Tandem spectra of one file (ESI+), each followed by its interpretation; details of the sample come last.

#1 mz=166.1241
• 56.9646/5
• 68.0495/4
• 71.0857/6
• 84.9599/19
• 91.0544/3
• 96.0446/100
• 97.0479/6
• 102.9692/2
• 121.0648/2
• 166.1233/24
By mass alone: 71.0857 C5H11+. Ranked ion formulas (unconfirmed): C10H16NO+ 0.16. Retention 4.8 min.

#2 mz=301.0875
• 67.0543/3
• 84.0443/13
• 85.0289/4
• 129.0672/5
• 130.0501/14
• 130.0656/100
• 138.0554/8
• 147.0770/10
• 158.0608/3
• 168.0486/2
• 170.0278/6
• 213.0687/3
Ranked ion formulas (unconfirmed): C12H17N2O5S+ 0.34. Retention 5.1 min.

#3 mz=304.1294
• 83.0602/2
• 84.0447/8 (C4H6NO+)
• 101.0710/3
• 129.0662/6 (C5H9N2O2+)
• 130.0502/13 (C5H8NO3+)
• 130.0653/100 (C9H8N+ indolylmethyl (quinolinium))
• 131.0686/9
• 147.0768/14 (C5H11N2O3+)
• 158.0603/5 (C10H8NO+)
• 175.0867/3
Likely indol-3-ylacetylglutamine, NC(=O)CCC(NC(=O)Cc1c[nH]c2ccccc12)C(=O)O (C15H17N3O4, [M+H]+). Likely class: Carboxylic acids and derivatives. Retention 5.1 min.
Ranked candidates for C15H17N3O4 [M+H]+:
- indol-3-ylacetylglutamine, NC(=O)CCC(NC(=O)Cc1c[nH]c2ccccc12)C(=O)O: 0.72
- not listed: 0.28

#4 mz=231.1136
• 70.0652/100 (C4H8N+)
• 71.0684/6
• 74.0231/9 (C2H4NO2+)
• 84.0444/4 (C4H6NO+)
• 86.0960/10
• 98.0063/9
• 100.0215/6
• 101.0233/5
• 115.0540/4 (C9H7+)
• 130.0505/4
• 130.0654/13 (C9H8N+)
• 143.0734/25
• 144.0794/6
• 146.0602/5 (C9H8NO+ (loss of C4H7NO))
• 154.0653/6 (C11H8N+ (loss of C2H7NO2))
• 156.0804/5 (C11H10N+ (loss of C2H5NO2))
• 157.0875/5
• 158.0968/51 (C11H12N+ (loss of C2H3NO2))
• 159.1000/7
• 168.0806/12 (C12H10N+ (loss of CH5NO2))
• 188.0702/5 (C11H10NO2+ (loss of C2H5N))
• 214.0855/5 (C13H12NO2+ (loss of NH3))
Tentatively Tetrahydroharman-3-carboxylic acid, CC1NC(C(=O)O)Cc2c1[nH]c1ccccc21 (C13H14N2O2, [M+H]+). A better scan would help confirm this. Retention 5.2 min.
Ranked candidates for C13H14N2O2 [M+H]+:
- Tetrahydroharman-3-carboxylic acid, CC1NC(C(=O)O)Cc2c1[nH]c1ccccc21: 0.61
- CC1c2c([nH]c3ccccc23)CNC1C(=O)O: 0.03
- not listed: 0.36

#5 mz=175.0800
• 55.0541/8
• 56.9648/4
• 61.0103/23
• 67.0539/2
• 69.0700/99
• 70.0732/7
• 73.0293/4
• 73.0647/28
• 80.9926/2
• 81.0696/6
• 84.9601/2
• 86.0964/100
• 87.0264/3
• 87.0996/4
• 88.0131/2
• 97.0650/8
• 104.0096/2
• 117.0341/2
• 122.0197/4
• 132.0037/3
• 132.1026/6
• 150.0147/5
By mass alone: 69.0700 C5H9+, 55.0541 C4H7+. Retention 5.3 min.

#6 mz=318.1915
• 55.0541/8 (C4H7+)
• 57.0334/5 (C3H5O+)
• 60.0808/18 (C3H10N+)
• 69.0700/3
• 83.0855/18 (C6H11+)
• 85.0285/100 (C4H5O2+)
• 86.0319/4
• 93.0704/4
• 95.0860/2
• 111.0808/9 (C7H11O+)
• 121.0648/3
• 139.0755/13 (C8H11O2+)
• 144.1017/6 (C7H14NO2+)
• 157.0866/26 (C8H13O3+)
• 158.0902/3
• 175.0969/9 (C8H15O4+)
• 241.1075/6 (C12H17O5+ (loss of C3H11NO))
• 259.1175/6 (C12H19O6+ (loss of C3H9N))
• 318.1913/63 (C15H28NO6+ precursor)
A weak lead: CAR 8:1;O2, C15H27NO6, [M+H]+. Retention 5.6 min.

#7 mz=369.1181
• 89.0386/6 (C7H5+)
• 117.0341/20 (C8H5O+)
• 130.0659/4
• 145.0289/48 (C9H5O2+)
• 146.0324/5
• 149.0605/16 (C9H9O2+)
• 177.0551/100 (C10H9O3+)
• 178.0578/10
• 195.0649/17 (C10H11O4+)
Tentatively 3-O-Feruloylquinic acid, COc1cc(C=CC(=O)OC2CC(O)(C(=O)O)CC(O)C2O)ccc1O (C17H20O9, [M+H]+). Likely class: Organooxygen compounds. Retention 5.6 min.
Ranked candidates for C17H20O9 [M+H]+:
- 3-O-Feruloylquinic acid, COc1cc(C=CC(=O)OC2CC(O)(C(=O)O)CC(O)C2O)ccc1O: 0.67
- COc1ccc(C=CC(=O)OC2CC(O)(C(=O)O)CC(O)C2O)cc1O: 0.08
- 4-Feruloylquinic acid, COc1cc(C=CC(=O)OC2C(O)CC(O)(C(=O)O)CC2O)ccc1O: 0.04
- not listed: 0.21

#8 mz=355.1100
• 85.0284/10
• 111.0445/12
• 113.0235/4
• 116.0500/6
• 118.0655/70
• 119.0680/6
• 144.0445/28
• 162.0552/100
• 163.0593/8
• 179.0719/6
Ranked ion formulas (unconfirmed): C14H19N4O5S+ 0.11. Retention 5.8 min.

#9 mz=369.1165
• 69.0697/6 (C5H9+)
• 89.0386/7 (C7H5+)
• 117.0341/14 (C8H5O+)
• 130.0646/6
• 134.0356/7
• 135.0458/5 (C8H7O2+)
• 139.1127/5 (C9H15O+)
• 145.0289/15 (C9H5O2+)
• 149.0602/12 (C9H9O2+)
• 157.1223/8 (C9H17O2+)
• 163.0383/6 (C9H7O3+)
• 177.0549/100 (C10H9O3+)
• 178.0591/10
• 195.0654/6 (C10H11O4+)
Tentatively 3-O-Feruloylquinic acid, COc1cc(C=CC(=O)OC2CC(O)(C(=O)O)CC(O)C2O)ccc1O (C17H20O9, [M+H]+). Likely class: Organooxygen compounds. Retention 6.0 min.
Ranked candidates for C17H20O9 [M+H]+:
- 3-O-Feruloylquinic acid, COc1cc(C=CC(=O)OC2CC(O)(C(=O)O)CC(O)C2O)ccc1O: 0.67
- COc1ccc(C=CC(=O)OC2CC(O)(C(=O)O)CC(O)C2O)cc1O: 0.08
- 4-Feruloylquinic acid, COc1cc(C=CC(=O)OC2C(O)CC(O)(C(=O)O)CC2O)ccc1O: 0.04
- not listed: 0.21

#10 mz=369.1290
• 73.0286/3
• 85.0278/4
• 89.0388/2
• 113.0234/4 (C5H5O3+)
• 117.0336/2
• 130.0655/100 (C9H8N+)
• 131.0690/11
• 149.0601/2
• 159.0290/2
• 176.0710/75 (C10H10NO2+)
• 177.0552/23 (C10H9O3+)
• 177.0740/9
• 178.0579/4
Ion C16H21N2O8+, likely [M+NH4]+ of C16H17NO8; structure open. Retention 6.1 min.
Ranked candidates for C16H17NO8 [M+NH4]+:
- Indolylacetylglucuronide, O=C(Cc1c[nH]c2ccccc12)OC1OC(C(=O)O)C(O)C(O)C1O: 0.13
- O=C(O)Cc1cn(C2OC(C(=O)O)C(O)C(O)C2O)c2ccccc12 (in silico): 0.04
- not listed: 0.83

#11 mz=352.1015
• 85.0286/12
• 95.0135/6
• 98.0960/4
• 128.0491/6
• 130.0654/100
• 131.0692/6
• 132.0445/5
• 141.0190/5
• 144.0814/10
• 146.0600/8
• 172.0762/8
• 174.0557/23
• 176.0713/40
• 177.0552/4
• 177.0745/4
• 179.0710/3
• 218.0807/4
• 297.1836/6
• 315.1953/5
Ranked ion formulas (unconfirmed): C20H18NO3S+ 0.31; C14H19NNaO8+ 0.12. Retention 6.2 min.

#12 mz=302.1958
• 55.0540/12 (C4H7+)
• 57.0334/6 (C3H5O+)
• 60.0808/18 (C3H10N+)
• 70.0651/6 (C4H8N+)
• 79.0546/9 (C6H7+)
• 81.0699/100 (C6H9+)
• 82.0731/10
• 84.0815/4 (C5H10N+)
• 85.0284/16 (C4H5O2+)
• 86.0965/4
• 99.0805/94 (C6H11O+)
• 100.0839/5
• 116.0709/5 (C5H10NO2+)
• 132.0808/5 (C9H10N+)
• 144.1026/6 (C7H14NO2+)
• 158.1181/4
• 159.0917/6
• 243.1230/6 (C12H19O5+ (loss of C3H9N))
• 302.1966/52 (C15H28NO5+ precursor)
Ion C15H28NO5+, likely [M+H]+ of C15H27NO5; structure open. Retention 6.4 min.
Ranked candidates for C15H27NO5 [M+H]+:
- CC1CCCC(CC(=O)OC(CC(=O)[O-])C[N+](C)(C)C)O1 (in silico): 0.12
- not listed: 0.88

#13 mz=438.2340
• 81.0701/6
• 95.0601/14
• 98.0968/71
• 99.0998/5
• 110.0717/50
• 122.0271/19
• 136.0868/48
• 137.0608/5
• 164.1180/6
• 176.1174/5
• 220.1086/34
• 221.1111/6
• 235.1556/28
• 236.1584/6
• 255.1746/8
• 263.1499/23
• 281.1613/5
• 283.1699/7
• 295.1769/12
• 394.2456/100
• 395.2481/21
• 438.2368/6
Losses from the precursor: CO2 to 394.2456, C8H13NO5 to 235.1556. By mass alone: 98.0968 C6H12N+. Retention 6.4 min.

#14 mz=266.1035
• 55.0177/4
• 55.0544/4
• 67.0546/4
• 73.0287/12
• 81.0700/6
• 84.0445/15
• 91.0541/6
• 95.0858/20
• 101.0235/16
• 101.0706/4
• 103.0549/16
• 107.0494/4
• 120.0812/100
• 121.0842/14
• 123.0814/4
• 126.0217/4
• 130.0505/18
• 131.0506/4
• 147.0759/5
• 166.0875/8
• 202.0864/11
Losses from the precursor: CH2O2 + H2O to 202.0864. By mass alone: 73.0287 C3H5O2+. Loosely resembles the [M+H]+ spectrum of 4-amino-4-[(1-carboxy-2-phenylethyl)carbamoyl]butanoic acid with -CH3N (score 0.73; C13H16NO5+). Retention 6.5 min.

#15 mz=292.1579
• 46.9948/6 (CH3S+)
• 55.0543/3
• 60.0807/9 (C3H10N+)
• 75.0263/100 (C3H7S+)
• 76.0289/3
• 77.0227/3
• 85.0286/22 (C4H5O2+)
• 103.0581/23 (C5H11S+)
• 130.0868/4 (C6H12NO2+)
• 131.0525/13 (C6H11OS+)
• 133.0328/3
• 144.1015/4 (C7H14NO2+)
• 233.0851/7 (C10H17O4S+ (loss of C3H9N))
• 292.1576/25 (C13H26NO4S+ precursor)
Tentative composition C13H26NO4S+. Retention 6.5 min.

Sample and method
Species: Homo sapiens
Mass spectrometer: impact II
Study design: Comparison of full-scan, data-dependent and data-independent acquisition modes in untargeted LC-MS metabolomics. A standard mixture of 134 endogenous metabolites and a human urine sample were analysed at high and low amounts. These runs are reversed-phase positive mode DDA.
Sample: dose: High concentration; method: reversed-phase, positive mode; material: urine
Title: MetaboLights MTBLS1572 - GNPS Comparison of Full-Scan, Data-Dependent, and Data-Independent Acquisition Modes in Liquid Chromatography-Mass Spectrometry Based Untargeted Metabolomics.
Accession: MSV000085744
